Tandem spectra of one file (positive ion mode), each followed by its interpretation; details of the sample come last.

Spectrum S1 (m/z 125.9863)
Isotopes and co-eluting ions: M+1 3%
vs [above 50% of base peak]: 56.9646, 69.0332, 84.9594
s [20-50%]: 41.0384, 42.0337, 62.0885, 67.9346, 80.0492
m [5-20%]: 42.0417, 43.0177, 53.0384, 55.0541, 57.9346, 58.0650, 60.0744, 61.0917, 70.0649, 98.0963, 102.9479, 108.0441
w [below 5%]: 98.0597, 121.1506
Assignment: Likely calcium adduct ion: CaC3H4NO2+. It comes off at 14.6 min. Energy setting: 35.

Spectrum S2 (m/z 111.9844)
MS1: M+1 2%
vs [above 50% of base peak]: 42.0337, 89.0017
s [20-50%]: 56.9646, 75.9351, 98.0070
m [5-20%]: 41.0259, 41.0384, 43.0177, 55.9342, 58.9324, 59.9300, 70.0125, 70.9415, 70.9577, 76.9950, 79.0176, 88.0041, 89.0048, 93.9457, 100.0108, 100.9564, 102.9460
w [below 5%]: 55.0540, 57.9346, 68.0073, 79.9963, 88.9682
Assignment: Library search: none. No confident formula. It comes off at 14.6 min. Energy setting: 35.

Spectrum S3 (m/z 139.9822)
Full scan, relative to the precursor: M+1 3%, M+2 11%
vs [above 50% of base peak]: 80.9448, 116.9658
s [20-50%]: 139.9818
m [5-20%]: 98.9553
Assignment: Likely inorganic or metal-containing ion. It comes off at 14.6 min. Energy setting: 35.

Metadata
Species: Homo sapiens
Instrument: Thermo Orbitrap Fusion Lumos Tribrid
Time: day 28 after CAR T infusion
Material: bone marrow serum
Treatment: CD19 CAR T cell therapy
Method: reversed-phase positive
Clinical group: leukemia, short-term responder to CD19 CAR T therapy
Run details: sample source: Bone marrow serum
Title: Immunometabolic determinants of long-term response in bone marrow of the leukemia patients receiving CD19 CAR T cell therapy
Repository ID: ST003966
